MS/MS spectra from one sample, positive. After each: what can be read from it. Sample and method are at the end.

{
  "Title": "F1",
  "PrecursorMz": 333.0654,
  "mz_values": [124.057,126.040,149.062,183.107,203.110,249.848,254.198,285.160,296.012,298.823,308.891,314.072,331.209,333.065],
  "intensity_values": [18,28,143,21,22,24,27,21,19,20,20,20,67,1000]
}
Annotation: Ion formula C12H14N4NaO4S+; adduct and structure open. Another ion of the same compound would help confirm this. It comes off at 2.4 min.

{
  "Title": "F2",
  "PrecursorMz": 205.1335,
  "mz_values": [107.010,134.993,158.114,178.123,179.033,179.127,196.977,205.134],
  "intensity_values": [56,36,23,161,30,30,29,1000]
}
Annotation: Mass differences fit HCN to 178.123. Ion formula C10H18N2NaO+; adduct and structure open. Another ion of the same compound would help confirm this. It comes off at 2.4 min.

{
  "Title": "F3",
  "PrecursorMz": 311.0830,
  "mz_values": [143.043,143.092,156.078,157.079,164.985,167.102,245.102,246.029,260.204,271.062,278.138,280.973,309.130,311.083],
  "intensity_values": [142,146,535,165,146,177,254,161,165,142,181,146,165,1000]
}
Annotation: Fragments: 245.102 C12H13N4O2+, 156.078 C6H10N3O2+, 143.092 C5H11N4O+. [M+H]+ of C12H14N4O4S; best candidate, uncertain: Sulfadimethoxine, COc1cc(NS(=O)(=O)c2ccc(N)cc2)nc(OC)n1. It comes off at 2.5 min.

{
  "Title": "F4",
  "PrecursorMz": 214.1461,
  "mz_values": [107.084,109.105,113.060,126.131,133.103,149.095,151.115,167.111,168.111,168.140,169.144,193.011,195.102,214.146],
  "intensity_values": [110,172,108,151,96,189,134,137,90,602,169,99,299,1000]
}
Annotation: Mass differences fit CH2O2 to 168.140. Fragment formulas: 168.140 C10H18NO+, 149.095 C10H13O+, 133.103 C10H13+, 113.060 C6H9O2+, 107.084 C8H11+. Tentative composition C11H20NO3+. It comes off at 2.5 min.

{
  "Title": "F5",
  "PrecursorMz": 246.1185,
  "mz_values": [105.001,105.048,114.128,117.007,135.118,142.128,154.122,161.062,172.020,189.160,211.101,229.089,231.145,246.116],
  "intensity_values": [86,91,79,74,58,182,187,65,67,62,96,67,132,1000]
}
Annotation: Tentative composition C11H20NO3S+. A better scan would help confirm this. It comes off at 2.5 min.

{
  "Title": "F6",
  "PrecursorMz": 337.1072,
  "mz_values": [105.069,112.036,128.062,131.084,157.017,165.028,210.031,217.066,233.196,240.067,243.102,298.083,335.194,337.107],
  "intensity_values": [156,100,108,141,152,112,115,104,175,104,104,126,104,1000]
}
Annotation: Tentative composition C18H18NaO5+. Another ion of the same compound would help confirm this. It comes off at 2.5 min.

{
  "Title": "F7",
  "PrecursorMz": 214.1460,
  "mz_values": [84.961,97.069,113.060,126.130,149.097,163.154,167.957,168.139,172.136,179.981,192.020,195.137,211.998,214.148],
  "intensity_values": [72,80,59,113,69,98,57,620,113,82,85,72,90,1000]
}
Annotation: Mass differences fit C2H2O to 172.136. Tentative formulas, best first: C11H20NO3+ (score 0.53, explains 38%). If right, neutral C11H19NO3, [M+H]+. Assuming C11H20NO3+: assigned ions: 168.139 C10H18NO+, 126.130 C8H16N+. It comes off at 2.5 min.

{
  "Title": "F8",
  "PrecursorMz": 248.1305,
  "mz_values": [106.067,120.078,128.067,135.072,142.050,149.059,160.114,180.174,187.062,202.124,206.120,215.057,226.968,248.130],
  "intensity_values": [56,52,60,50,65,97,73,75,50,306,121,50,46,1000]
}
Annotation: Mass differences fit C2H2O to 206.120, CH2O2 to 202.124. Ion C14H18NO3+, likely [M+H]+ of C14H17NO3; structure open. A better scan would help confirm this. It comes off at 2.5 min.
Candidates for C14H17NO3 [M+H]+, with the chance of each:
  2-(4-oxopent-2-en-2-ylamino)-3-phenylpropanoic acid, CC(=O)C=C(C)NC(Cc1ccccc1)C(=O)O 11%
  not listed 89%

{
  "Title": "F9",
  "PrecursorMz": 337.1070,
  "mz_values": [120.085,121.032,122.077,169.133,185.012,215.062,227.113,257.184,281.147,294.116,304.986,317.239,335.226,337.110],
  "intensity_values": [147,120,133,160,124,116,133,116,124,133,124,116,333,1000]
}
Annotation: Tentative composition C18H18NaO5+. Another ion of the same compound would help confirm this. Some main peaks are unassigned, so the spectrum may be mixed. It comes off at 2.6 min.

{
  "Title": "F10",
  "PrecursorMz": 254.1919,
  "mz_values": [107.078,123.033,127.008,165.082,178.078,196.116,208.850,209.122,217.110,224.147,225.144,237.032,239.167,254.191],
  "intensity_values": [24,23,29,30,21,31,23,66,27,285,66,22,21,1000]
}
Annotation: Tentative composition C18H24N+. It comes off at 2.6 min.

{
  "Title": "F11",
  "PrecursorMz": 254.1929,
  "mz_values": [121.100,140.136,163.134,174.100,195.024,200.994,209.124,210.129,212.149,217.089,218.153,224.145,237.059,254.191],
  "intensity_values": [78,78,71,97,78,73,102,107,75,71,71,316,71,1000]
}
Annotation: Tentative composition C18H24N+. A better scan would help confirm this. It comes off at 2.6 min.

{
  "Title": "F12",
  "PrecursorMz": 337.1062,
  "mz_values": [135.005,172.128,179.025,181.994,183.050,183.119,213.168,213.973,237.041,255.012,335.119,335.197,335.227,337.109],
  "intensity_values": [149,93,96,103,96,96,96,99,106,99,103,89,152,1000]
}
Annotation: Ion formula C18H18NaO5+; adduct and structure open. Another ion of the same compound would help confirm this. It comes off at 2.6 min.

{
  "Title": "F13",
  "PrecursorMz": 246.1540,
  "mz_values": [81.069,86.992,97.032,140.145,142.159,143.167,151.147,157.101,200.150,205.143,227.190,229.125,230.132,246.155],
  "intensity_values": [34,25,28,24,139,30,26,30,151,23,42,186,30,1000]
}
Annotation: Mass differences fit CH2O2 to 200.150. Tentative composition C12H24NO2S+. A better scan would help confirm this. It comes off at 2.7 min.

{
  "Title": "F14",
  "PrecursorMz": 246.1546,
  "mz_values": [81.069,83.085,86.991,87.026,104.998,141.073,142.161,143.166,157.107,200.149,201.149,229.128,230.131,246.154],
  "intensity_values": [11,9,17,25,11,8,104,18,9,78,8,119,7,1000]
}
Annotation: Mass differences fit NH3 to 229.128, CH2O2 to 200.149. Fragment formulas: 229.128 C12H21O2S+, 200.149 C11H22NS+, 142.161 C9H20N+, 87.026 C4H7S+. [M+H]+ of C12H23NO2S; best candidate, uncertain: 2-octyl-1,3-thiazolidine-4-carboxylic acid, CCCCCCCCC1NC(C(=O)O)CS1. It comes off at 2.7 min.
Candidates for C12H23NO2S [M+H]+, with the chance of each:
  2-octyl-1,3-thiazolidine-4-carboxylic acid, CCCCCCCCC1NC(C(=O)O)CS1 55%
  not listed 45%

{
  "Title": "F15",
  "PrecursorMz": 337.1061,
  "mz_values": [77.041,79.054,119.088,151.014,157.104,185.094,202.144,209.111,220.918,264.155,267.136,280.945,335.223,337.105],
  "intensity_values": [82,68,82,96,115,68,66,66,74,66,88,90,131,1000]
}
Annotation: Tentative composition C18H18NaO5+. Another ion of the same compound would help confirm this. It comes off at 2.7 min.

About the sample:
Species: Mus musculus
Mass spectrometer: maXis
Study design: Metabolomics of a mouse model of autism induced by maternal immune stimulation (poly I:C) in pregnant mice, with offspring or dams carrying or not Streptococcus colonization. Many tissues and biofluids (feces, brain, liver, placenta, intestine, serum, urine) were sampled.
Run details: treatment: poly I:C, Streptococcus; material: brain
Title: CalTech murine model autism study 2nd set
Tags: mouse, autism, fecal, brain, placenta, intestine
